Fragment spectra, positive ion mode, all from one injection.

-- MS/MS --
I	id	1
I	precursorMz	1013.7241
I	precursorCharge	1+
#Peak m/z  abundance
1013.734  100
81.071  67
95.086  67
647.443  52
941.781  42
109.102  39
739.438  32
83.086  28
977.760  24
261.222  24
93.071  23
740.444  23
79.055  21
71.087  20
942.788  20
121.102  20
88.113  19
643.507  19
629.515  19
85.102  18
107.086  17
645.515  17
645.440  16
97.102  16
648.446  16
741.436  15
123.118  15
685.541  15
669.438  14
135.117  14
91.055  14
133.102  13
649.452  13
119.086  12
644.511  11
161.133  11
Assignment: Fragments with one fitting formula: 161.133 C12H17+, 123.118 C9H15+, 119.086 C9H11+, 109.102 C8H13+, 107.086 C8H11+, 97.102 C7H13+, 95.086 C7H11+, 93.071 C7H9+, 91.055 C7H7+, 88.113 C5H14N+, 85.102 C6H13+, 83.086 C6H11+, 81.071 C6H9+, 79.055 C6H7+, 71.087 C5H11+. Often a marker: 91.055 (benzyl or tropylium); isomers are possible. Retention time: 935 s.

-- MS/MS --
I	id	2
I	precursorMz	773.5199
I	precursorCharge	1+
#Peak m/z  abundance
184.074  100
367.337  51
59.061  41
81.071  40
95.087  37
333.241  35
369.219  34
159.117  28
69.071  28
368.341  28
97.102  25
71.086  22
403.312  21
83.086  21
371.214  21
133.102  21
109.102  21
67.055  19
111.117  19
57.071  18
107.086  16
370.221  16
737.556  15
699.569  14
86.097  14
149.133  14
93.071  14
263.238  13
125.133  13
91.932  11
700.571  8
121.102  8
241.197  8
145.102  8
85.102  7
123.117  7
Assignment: Fragments with one fitting formula: 145.102 C11H13+, 125.133 C9H17+, 121.102 C9H13+, 111.117 C8H15+, 109.102 C8H13+, 107.086 C8H11+, 97.102 C7H13+, 95.087 C7H11+, 93.071 C7H9+, 86.097 C5H12N+, 85.102 C6H13+, 83.086 C6H11+, 81.071 C6H9+, 71.086 C5H11+, 69.071 C5H9+, 67.055 C5H7+, 59.061 C2H7N2+, 57.071 C4H9+. Retention time: 935 s.

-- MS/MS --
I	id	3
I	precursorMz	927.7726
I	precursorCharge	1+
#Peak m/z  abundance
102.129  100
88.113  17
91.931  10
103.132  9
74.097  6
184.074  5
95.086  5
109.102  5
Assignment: Ion formula probably C57H103N2O7+. This ion alone may not settle the call. (p = 0.68). Retention time: 935 s.
Assigned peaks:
  74.097 C4H12N+
  88.113 C5H14N+
  95.086 C7H11+
  102.129 C6H16N+
  109.102 C8H13+

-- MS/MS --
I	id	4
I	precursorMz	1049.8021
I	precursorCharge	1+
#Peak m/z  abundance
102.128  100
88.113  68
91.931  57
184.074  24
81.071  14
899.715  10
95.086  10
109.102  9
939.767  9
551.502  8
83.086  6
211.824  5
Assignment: Fragments with one fitting formula: 109.102 C8H13+, 102.128 C6H16N+, 95.086 C7H11+, 88.113 C5H14N+, 83.086 C6H11+, 81.071 C6H9+. Retention time: 937 s.

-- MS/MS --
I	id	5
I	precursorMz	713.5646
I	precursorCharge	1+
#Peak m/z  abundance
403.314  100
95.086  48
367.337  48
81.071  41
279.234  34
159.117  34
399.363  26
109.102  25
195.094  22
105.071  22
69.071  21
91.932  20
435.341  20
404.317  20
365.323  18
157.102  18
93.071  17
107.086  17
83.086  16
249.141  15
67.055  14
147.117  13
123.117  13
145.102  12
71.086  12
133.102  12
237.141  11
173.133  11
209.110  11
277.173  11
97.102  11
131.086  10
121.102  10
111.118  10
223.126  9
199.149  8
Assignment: Fragments with one fitting formula: 131.086 C10H11+, 123.117 C9H15+, 111.118 C8H15+, 109.102 C8H13+, 107.086 C8H11+, 105.071 C8H9+, 97.102 C7H13+, 95.086 C7H11+, 93.071 C7H9+, 83.086 C6H11+, 81.071 C6H9+, 71.086 C5H11+, 69.071 C5H9+, 67.055 C5H7+. Retention time: 937 s.

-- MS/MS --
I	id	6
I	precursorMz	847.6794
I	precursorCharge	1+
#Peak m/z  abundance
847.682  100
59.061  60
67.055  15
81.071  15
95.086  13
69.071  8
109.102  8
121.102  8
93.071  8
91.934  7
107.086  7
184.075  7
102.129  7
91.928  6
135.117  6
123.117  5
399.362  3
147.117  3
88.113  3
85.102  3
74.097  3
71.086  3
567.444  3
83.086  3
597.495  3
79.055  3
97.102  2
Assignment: Ion formula probably C53H92NaO6+. (p = 0.72). Retention time: 934 s.
Assigned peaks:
  67.055 C5H7+
  69.071 C5H9+
  71.086 C5H11+
  79.055 C6H7+
  81.071 C6H9+
  83.086 C6H11+
  85.102 C6H13+
  93.071 C7H9+
  95.086 C7H11+
  97.102 C7H13+
  107.086 C8H11+
  109.102 C8H13+
  121.102 C9H13+
  123.117 C9H15+
  135.117 C10H15+
  147.117 C11H15+
  597.495 C39H65O4+
  847.682 C53H92NaO6+ precursor

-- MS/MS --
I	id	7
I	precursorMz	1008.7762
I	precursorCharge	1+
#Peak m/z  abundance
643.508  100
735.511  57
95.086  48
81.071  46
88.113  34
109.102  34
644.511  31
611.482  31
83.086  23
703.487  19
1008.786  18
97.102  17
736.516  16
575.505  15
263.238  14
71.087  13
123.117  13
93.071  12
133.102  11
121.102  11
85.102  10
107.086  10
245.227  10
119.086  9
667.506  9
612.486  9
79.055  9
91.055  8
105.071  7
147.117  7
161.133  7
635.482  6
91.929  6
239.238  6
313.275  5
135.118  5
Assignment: Fragments with one fitting formula: 135.118 C10H15+, 133.102 C10H13+, 119.086 C9H11+, 109.102 C8H13+, 107.086 C8H11+, 105.071 C8H9+, 97.102 C7H13+, 95.086 C7H11+, 93.071 C7H9+, 91.055 C7H7+, 88.113 C5H14N+, 85.102 C6H13+, 83.086 C6H11+, 81.071 C6H9+, 79.055 C6H7+, 71.087 C5H11+. Retention time: 935 s.

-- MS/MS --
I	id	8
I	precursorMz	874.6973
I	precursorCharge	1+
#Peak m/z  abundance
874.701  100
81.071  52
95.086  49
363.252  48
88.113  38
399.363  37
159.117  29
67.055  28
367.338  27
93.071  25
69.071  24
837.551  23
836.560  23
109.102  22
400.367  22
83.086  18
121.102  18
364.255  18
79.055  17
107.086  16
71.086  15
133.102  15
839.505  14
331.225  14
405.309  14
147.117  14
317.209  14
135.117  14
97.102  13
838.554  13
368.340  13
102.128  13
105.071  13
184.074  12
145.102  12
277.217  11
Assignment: Ion formula probably C55H94NaO6+. Retention time: 936 s.

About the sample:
Species: Homo sapiens
Instrument: Q-Exactive
Preparation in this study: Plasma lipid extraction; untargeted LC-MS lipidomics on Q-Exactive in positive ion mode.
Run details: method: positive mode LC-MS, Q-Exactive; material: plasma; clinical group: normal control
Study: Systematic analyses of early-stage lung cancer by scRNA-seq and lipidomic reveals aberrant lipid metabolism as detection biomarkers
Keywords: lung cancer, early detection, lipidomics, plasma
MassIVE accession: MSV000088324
